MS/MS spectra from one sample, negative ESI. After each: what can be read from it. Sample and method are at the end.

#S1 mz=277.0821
277.0821 19 precursor
173.0710 17 C10H9N2O-
155.0609 17 C10H7N2-
148.0403 9 C8H6NO2-
144.0450 23 C9H6NO-
143.0458 13 C5H7N2O3-
141.1028 12
132.0298 27 C4H6NO4-
131.0372 100 C8H5NO-•
130.0868 14
91.0550 8 C7H7-
84.0452 14 C4H6NO-
59.0137 15 C2H3O2-
58.0296 35 C2H4NO-
What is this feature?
Best ion formula, uncertain: C13H13N2O5-. Elutes at 2.4 min. CE 30.

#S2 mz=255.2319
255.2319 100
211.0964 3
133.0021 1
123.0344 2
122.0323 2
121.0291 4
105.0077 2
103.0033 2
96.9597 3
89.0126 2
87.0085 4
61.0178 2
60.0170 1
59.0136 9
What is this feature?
Likely formula C16H32O2 ([M-H]-, ion C16H31O2-). Elutes at 2.4 min. CE 30.

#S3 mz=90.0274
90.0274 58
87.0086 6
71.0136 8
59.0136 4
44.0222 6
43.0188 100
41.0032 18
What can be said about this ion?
The ion is C3H5O3-. The selected precursor is its M+1 isotope peak. Elutes at 2.3 min. CE 30.

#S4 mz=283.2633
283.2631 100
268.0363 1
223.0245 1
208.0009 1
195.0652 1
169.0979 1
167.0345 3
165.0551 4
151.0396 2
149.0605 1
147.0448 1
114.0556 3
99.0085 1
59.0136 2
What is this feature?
Likely formula C18H36O2 ([M-H]-, ion C18H35O2-). Elutes at 2.3 min. CE 30.

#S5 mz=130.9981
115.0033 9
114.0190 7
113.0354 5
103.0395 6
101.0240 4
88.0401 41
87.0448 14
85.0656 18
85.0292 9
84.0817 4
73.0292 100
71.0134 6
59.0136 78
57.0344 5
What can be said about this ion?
Likely formula C4H4O5 ([M-H]-, ion C4H3O5-). The spectrum may be mixed. Elutes at 2.3 min. CE 30.

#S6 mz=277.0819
277.0819 13 precursor
220.1004 30
173.0717 8 C10H9N2O-
155.0607 11 C10H7N2-
148.0405 8 C8H6NO2-
144.0447 11 C9H6NO-
143.0457 5 C5H7N2O3-
133.0688 100
132.0298 27 C4H6NO4-
131.0373 61 C8H5NO-•
89.0241 5 C3H5O3-
84.0451 7 C4H6NO-
59.0136 10 C2H3O2-
58.0296 21 C2H4NO-
Annotation?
Best ion formula, uncertain: C13H13N2O5-. A better scan would help confirm this. Elutes at 2.3 min. CE 30.

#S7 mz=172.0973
172.0971 43 precursor
131.0910 3
130.0869 100 C6H12NO2- (C2H2O lost)
128.1077 6 C7H14NO- (CO2 lost)
127.9567 9
116.0715 5 C5H10NO2- (C3H4O lost)
89.0241 9 C3H5O3- (C5H9N lost)
83.9306 4
Annotation?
[M-H]- of C8H15NO3; a weak lead is N-acetyl-l-leucine, CC(=O)NC(CC(C)C)C(=O)O or something close to it. Elutes at 2.3 min. CE 30.
Chance of each structure for C8H15NO3 [M-H]-: 0.51 N-acetyl-l-leucine, CC(=O)NC(CC(C)C)C(=O)O; 0.19 N-Acetyl-allo-isoleucine, CCC(C)C(NC(C)=O)C(=O)O; 0.30 not listed

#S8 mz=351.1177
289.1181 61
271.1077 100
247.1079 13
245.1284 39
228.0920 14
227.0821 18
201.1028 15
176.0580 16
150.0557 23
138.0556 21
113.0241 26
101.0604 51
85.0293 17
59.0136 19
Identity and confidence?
By mass alone: 138.0556 C7H8NO2-, 113.0241 C5H5O3-, 101.0604 C5H9O2-, 85.0293 C4H5O2-, 59.0136 C2H3O2-. Ranked ion formulas (unconfirmed): C16H19N2O7- 0.23. Elutes at 2.3 min. CE 30.

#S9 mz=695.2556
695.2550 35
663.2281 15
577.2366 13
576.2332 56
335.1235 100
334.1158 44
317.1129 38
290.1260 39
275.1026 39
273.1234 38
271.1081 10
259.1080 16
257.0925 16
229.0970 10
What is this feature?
Neutral losses: CH4O to 663.2281. Elutes at 2.3 min. CE 30.

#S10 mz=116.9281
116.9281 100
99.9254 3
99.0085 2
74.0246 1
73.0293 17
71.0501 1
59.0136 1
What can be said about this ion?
Unassigned. Elutes at 2.3 min. CE 30.

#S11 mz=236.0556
236.0556 13 precursor
192.0659 10 C10H10NO3- (CO2 lost)
165.0745 6
164.0710 100 C9H10NO2- (C2O3 lost)
147.0446 22 C9H7O2- (C2H3NO3 lost)
120.0450 10 C7H6NO-
115.0032 3
91.0550 4
72.0089 5 C2H2NO2-
59.0136 15 C2H3O2-
What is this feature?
[M-H]- of C11H11NO5; best candidate, uncertain: N-(carboxycarbonyl)-phenylalanine, O=C(O)C(=O)NC(Cc1ccccc1)C(=O)O. Elutes at 2.3 min. CE 30.
Chance of each structure for C11H11NO5 [M-H]-: 0.69 N-(carboxycarbonyl)-phenylalanine, O=C(O)C(=O)NC(Cc1ccccc1)C(=O)O; 0.31 not listed

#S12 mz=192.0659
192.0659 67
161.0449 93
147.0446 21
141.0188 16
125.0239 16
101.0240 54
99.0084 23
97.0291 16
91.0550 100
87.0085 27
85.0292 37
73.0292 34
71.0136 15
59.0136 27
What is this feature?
Neutral losses: CH3NO to 147.0446. By mass alone: 125.0239 C6H5O3-, 99.0084 C4H3O3-, 97.0291 C5H5O2-, 91.0550 C7H7-, 87.0085 C3H3O3-, 85.0292 C4H5O2-, 73.0292 C3H5O2-, 71.0136 C3H3O2-, 59.0136 C2H3O2-. Elutes at 2.3 min. CE 30.

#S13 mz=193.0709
193.0707 87 precursor
161.0449 100 C6H9O5- (CH4O lost)
141.0189 16 C6H5O4- (CH8O2 lost)
125.0240 15 C6H5O3- (CH8O3 lost)
101.0240 55 C4H5O3- (C3H8O3 lost)
99.0084 23 C4H3O3- (C3H10O3 lost)
97.0291 16 C5H5O2- (C2H8O4 lost)
91.0550 49
87.0084 27 C3H3O3-
85.0292 32 C4H5O2-
83.0136 12 C4H3O2-
73.0292 40 C3H5O2-
71.0136 16 C3H3O2-
59.0136 26 C2H3O2-
What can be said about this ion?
Likely Quebrachitol, COC1C(O)C(O)C(O)C(O)C1O or a close isomer (C7H14O6, [M-H]-). Elutes at 2.4 min. CE 30.
Chance of each structure for C7H14O6 [M-H]-: 0.77 Quebrachitol, COC1C(O)C(O)C(O)C(O)C1O; 0.23 not listed

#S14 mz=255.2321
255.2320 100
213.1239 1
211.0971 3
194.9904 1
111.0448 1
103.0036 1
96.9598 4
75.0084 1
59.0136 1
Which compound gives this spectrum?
Likely formula C16H32O2 ([M-H]-, ion C16H31O2-). Elutes at 2.2 min. CE 30.

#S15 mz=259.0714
259.0711 6 precursor
216.0849 9
215.0817 100 C12H11N2O2- (CO2 lost)
172.0958 5
171.0921 64 C11H11N2- (C2O4 lost)
169.0766 7 C11H9N2- (C2H2O4 lost)
142.0657 12 C10H8N-
116.0502 37 C8H6N-
92.0502 33 C6H6N-
91.0549 4
86.0244 52 C3H4NO2-
72.0089 7 C2H2NO2-
Which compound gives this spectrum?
[M-H]- of C13H12N2O4; best candidate, uncertain: O=C(O)C1Cc2c([nH]c3ccccc23)C(C(=O)O)N1. Likely class: Harmala alkaloids. Elutes at 2.3 min. CE 30.
Chance of each structure for C13H12N2O4 [M-H]-: 0.64 O=C(O)C1Cc2c([nH]c3ccccc23)C(C(=O)O)N1; 0.36 not listed

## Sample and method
Organism or sample type: Medicago sativa (alfalfa silage)
Mass spectrometer: Thermo Orbitrap Exploris 120
Study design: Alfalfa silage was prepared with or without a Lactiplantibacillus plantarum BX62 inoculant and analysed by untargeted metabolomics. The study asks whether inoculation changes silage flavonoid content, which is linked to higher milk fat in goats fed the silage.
Preparation in this study: Freeze-dried silage extracted with methanol:acetonitrile:water (2:2:1) with internal standards, sonicated. Kinetex C18 UPLC, Orbitrap Exploris 120, positive and negative ESI, data-dependent MS/MS.
This injection: method: negative mode; treatment: no inoculation (water spray control); material: alfalfa silage; factor: No inoculation
Study: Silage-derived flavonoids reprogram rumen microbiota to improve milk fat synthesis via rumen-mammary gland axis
